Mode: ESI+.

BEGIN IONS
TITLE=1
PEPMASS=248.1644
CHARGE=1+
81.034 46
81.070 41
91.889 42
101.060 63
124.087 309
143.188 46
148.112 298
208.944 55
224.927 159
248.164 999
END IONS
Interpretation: The ion is C15H22NO2+. A better scan would help confirm this. It comes off at 2.4 min.

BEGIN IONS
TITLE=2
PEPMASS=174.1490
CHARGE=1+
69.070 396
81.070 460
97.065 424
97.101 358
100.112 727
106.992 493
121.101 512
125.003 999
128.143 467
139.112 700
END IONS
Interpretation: The ion is C9H20NO2+. It comes off at 2.6 min.
Structure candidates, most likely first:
  -Nonanolactone, CCCCCC1CCC(=O)O1 as [M+NH4]+, p=0.19
  9-aminononanoic acid, NCCCCCCCCC(=O)O as [M+H]+, p=0.06
  3-hydroxynonanamide, CCCCCCC(O)CC(N)=O as [M+H]+, p=0.03
  other, p=0.72
Fragment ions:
  139.112 C9H15O+ (loss of H2O + NH3)
  128.143 C8H18N+ (loss of CH2O2)
  121.101 C9H13+ (loss of 2 H2O + NH3)
  100.112 C6H14N+ (loss of C3H6O2)
  97.101 C7H13+ (loss of C2H7NO2)
  97.065 C6H9O+ (loss of C3H11NO)
  81.070 C6H9+ (loss of C3H11NO2)
  69.070 C5H9+

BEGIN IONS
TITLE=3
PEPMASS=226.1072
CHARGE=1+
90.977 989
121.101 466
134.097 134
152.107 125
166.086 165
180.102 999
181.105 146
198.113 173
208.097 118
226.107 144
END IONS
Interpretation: Likely formula C11H15NO4 ([M+H]+, ion C11H16NO4+). It comes off at 2.6 min.
Fragment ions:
  226.107 C11H16NO4+ (precursor)
  208.097 C11H14NO3+ (loss of H2O)
  198.113 C10H16NO3+ (loss of CO)
  180.102 C10H14NO2+ (loss of CH2O2)
  166.086 C9H12NO2+ (loss of C2H4O2)
  152.107 C9H14NO+ (loss of C2H2O3)
  134.097 C9H12N+ (loss of C2H4O4)
  121.101 C9H13+

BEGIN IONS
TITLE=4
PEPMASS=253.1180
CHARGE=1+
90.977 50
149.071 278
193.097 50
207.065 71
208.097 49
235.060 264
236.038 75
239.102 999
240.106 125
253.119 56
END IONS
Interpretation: Likely formula C12H16N2O4 ([M+H]+, ion C12H17N2O4+). It comes off at 2.6 min.
Fragment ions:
  253.119 C12H17N2O4+ (precursor)
  239.102 C11H15N2O4+ (loss of CH2)
  208.097 C11H14NO3+ (loss of CH3NO)
  207.065 C11H11O4+ (loss of CH6N2)
  193.097 C10H13N2O2+ (loss of C2H4O2)
  149.071 C8H9N2O+

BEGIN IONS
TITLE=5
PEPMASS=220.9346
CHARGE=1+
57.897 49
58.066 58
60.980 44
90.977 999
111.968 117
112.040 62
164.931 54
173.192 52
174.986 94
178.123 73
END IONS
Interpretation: Likely inorganic or metal-containing ion. It comes off at 2.5 min.

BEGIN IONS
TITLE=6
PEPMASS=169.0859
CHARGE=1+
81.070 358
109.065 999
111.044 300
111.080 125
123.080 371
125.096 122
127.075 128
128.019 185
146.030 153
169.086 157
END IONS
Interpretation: Likely formula C9H12O3 ([M+H]+, ion C9H13O3+). It comes off at 2.3 min.
Structure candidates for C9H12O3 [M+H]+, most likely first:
  3-methyl-2-(3-oxobutyl)-2H-furan-5-one, CC(=O)CCC1OC(=O)C=C1C, p=0.13
  3,5-dimethyl-5-(2-oxopropyl)furan-2-one, CC(=O)CC1(C)C=C(C)C(=O)O1, p=0.05
  CC(=O)CCC1=C(C)COC1=O (in silico), p=0.04
  other, p=0.78
Fragment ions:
  169.086 C9H13O3+ (precursor)
  127.075 C7H11O2+ (loss of C2H2O)
  125.096 C8H13O+ (loss of CO2)
  123.080 C8H11O+ (loss of CH2O2)
  111.080 C7H11O+ (loss of C2H2O2)
  111.044 C6H7O2+ (loss of C3H6O)
  109.065 C7H9O+ (loss of C2H4O2)
  81.070 C6H9+ (loss of C3H4O3)

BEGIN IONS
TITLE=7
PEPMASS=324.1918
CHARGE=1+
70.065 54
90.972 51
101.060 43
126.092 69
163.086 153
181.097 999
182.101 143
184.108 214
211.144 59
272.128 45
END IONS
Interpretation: Best ion formula, uncertain: C16H26N3O4+. A better scan would help confirm this. It comes off at 2.5 min.
Fragment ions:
  211.144 C11H19N2O2+
  184.108 C8H14N3O2+
  181.097 C9H13N2O2+
  163.086 C9H11N2O+
  126.092 C7H12NO+
  101.060 C5H9O2+
  70.065 C4H8N+

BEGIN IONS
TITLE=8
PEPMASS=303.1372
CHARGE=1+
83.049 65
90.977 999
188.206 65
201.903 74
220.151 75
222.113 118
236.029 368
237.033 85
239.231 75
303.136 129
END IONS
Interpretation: Best ion formula, uncertain: C13H23N2O4S+. A better scan would help confirm this. Much of the strong signal is not assigned to this ion. It comes off at 2.5 min.

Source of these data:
Sample origin: Homo sapiens
MS platform: Q Exactive
Sample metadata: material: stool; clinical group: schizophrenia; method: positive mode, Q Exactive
Title: Schizophrenia and aging study
Tags: Metabolomics, Stool, LC/MS
